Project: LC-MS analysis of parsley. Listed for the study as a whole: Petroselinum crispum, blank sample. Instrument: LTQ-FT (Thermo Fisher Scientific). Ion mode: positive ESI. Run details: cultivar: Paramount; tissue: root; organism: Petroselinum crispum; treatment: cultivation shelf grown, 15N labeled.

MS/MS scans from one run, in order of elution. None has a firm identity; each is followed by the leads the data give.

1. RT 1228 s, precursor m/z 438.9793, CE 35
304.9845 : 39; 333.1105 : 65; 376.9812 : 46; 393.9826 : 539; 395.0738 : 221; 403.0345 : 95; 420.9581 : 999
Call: Likely inorganic or metal-containing ion. (p = 0.80)

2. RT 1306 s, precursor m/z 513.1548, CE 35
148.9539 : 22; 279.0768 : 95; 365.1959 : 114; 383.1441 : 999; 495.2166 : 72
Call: Tentative formulas, best first: C25H30NaO8S+, score 0.22; C22H29N2O10S+, score 0.08. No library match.

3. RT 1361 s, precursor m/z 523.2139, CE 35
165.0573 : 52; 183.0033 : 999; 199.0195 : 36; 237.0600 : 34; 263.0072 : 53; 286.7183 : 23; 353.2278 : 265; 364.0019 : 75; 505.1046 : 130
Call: Tentative formulas, best first: C21H35N2O13+, score 0.43. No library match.

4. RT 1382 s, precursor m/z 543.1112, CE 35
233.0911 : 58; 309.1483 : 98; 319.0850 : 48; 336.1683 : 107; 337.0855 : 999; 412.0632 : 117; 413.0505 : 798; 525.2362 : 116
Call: Tentative formulas, best first: C22H27N2O10S2+, score 0.09. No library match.

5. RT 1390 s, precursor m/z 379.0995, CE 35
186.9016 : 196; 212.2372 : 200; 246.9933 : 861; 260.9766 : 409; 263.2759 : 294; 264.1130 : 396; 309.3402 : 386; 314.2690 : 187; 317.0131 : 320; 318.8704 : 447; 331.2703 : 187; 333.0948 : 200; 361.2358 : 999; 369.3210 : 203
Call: Losses from the precursor: CH2O2 to 333.0948. No confident formula. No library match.

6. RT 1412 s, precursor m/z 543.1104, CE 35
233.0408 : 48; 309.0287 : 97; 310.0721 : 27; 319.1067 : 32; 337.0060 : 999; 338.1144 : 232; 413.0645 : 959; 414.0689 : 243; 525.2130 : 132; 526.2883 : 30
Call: Tentative formulas, best first: C22H27N2O10S2+, score 0.55. If C22H27N2O10S2+: assigned ions: 413.0645 C16H17N2O9S+, 309.0287 C10H13O9S+. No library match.

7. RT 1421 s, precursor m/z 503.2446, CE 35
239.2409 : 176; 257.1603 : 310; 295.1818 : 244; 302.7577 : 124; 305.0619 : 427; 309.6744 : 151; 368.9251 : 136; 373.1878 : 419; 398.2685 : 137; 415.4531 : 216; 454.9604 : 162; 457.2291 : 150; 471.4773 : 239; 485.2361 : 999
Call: Tentative formulas, best first: C22H40N4O5PS+, score 0.71. The first would be C22H39N4O5PS as [M+H]+. If C22H40N4O5PS+: assigned ions: 485.2361 C22H38N4O4PS+, 305.0619 C12H18O5PS+. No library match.

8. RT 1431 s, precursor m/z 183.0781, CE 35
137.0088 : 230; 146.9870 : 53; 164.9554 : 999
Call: Ion formula probably C6H16O4P+. A better scan would help confirm this. Some main peaks are unassigned, so the spectrum may be mixed. The spectrum may be mixed.

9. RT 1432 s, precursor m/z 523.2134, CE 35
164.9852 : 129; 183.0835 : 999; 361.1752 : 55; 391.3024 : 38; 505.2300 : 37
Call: Tentative formulas, best first: C23H40O9PS+, score 0.09. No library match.

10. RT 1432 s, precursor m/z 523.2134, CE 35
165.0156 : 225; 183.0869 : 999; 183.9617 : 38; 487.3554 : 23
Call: Tentative formulas, best first: C24H36NaO11+, score 0.30. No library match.

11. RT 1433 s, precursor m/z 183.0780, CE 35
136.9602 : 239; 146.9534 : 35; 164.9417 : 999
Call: Ion formula probably C6H16O4P+. A better scan would help confirm this. Some main peaks are unassigned, so the spectrum may be mixed. The spectrum may be mixed.

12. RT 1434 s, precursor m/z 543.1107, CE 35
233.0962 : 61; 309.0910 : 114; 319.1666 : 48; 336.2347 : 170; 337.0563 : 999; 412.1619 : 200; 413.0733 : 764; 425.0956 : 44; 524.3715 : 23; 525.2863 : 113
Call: Tentative formulas, best first: C22H27N2O10S2+, score 0.10. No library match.

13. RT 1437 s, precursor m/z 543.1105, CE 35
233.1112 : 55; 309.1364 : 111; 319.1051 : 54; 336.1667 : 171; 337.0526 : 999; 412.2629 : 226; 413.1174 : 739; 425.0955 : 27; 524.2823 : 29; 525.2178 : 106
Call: Tentative formulas, best first: C22H27N2O10S2+, score 0.29. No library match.

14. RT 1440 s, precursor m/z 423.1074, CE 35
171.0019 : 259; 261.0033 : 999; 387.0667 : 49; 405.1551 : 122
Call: Tentative formulas, best first: C22H17F2N4OS+, score 0.19. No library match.

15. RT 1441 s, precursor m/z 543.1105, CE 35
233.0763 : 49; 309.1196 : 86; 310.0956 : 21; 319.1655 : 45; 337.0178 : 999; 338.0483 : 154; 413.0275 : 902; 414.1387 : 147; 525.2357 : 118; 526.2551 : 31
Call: Tentative formulas, best first: C22H27N2O10S2+, score 0.44. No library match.

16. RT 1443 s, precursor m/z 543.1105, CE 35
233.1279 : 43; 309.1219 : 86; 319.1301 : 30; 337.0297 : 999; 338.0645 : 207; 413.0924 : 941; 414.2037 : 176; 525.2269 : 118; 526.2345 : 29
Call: Tentative formulas, best first: C22H27N2O10S2+, score 0.17. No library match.

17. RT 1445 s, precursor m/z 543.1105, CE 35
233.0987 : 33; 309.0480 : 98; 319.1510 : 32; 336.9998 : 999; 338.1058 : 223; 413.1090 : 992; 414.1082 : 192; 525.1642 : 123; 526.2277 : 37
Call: Tentative formulas, best first: C22H27N2O10S2+, score 0.40. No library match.

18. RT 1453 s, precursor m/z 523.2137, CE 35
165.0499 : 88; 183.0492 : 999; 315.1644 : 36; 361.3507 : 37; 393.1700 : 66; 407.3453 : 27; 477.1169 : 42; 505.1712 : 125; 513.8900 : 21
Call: Tentative formulas, best first: C21H35N2O13+, score 0.65. The first would be C21H34N2O13 as [M+H]+. If C21H35N2O13+: main product ions: 393.1700 C12H29N2O12+, 183.0492 C5H11O7+, 165.0499 C4H9N2O5+. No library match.

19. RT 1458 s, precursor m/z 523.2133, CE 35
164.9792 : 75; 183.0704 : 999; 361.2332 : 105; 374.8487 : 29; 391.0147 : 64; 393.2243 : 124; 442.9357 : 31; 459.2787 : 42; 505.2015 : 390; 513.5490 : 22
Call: Losses from the precursor: H2O to 505.2015. No confident formula. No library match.

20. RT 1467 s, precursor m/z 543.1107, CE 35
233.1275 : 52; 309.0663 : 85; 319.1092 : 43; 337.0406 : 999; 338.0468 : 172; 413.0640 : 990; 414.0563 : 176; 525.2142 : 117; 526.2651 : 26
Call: Tentative formulas, best first: C24H24NaO13+, score 0.74. The first would be C24H24O13 as [M+Na]+. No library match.

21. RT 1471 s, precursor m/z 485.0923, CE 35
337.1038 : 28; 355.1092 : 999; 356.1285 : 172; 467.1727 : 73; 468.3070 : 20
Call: Tentative formulas, best first: C14H22N4O13P+, score 0.12. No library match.

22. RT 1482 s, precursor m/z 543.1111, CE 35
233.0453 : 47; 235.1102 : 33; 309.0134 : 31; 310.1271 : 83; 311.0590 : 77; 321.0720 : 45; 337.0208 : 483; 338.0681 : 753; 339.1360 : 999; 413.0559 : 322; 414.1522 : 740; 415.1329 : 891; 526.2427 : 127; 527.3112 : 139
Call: Tentative formulas, best first: C22H27N2O10S2+, score 0.08. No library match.

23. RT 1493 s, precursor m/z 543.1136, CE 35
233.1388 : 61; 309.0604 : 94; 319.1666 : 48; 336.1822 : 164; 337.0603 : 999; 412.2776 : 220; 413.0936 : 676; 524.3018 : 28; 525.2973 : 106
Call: Tentative formulas, best first: C18H29N2O13P2+, score 0.14. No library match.

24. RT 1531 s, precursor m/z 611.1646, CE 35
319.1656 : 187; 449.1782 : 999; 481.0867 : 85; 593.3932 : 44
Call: Tentative formulas, best first: C29H33NaO11P+, score 0.15. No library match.

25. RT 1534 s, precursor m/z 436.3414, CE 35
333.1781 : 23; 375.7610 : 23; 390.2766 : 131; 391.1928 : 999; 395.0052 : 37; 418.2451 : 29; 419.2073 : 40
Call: Ion formula probably C26H46NO4+. A better scan would help confirm this. Some main peaks are unassigned, so the spectrum may be mixed.

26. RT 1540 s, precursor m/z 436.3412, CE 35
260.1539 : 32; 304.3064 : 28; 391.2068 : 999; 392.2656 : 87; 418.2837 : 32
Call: Ion formula probably C26H46NO4+. A better scan would help confirm this. Some main peaks are unassigned, so the spectrum may be mixed.

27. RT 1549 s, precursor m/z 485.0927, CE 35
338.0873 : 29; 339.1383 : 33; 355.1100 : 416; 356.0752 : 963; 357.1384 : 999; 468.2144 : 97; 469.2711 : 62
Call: No confident formula. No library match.

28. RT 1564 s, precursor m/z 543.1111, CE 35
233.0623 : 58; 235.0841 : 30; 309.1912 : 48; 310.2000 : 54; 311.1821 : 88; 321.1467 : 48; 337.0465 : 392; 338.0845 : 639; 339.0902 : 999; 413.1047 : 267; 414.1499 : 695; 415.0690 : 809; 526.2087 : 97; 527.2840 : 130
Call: Tentative formulas, best first: C16H30N2NaO13P2+, score 0.24. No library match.

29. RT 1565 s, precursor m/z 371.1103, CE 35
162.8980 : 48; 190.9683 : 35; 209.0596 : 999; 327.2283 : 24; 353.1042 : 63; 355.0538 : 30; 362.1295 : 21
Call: Tentative formulas, best first: C18H20NaO7+, score 0.19. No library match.
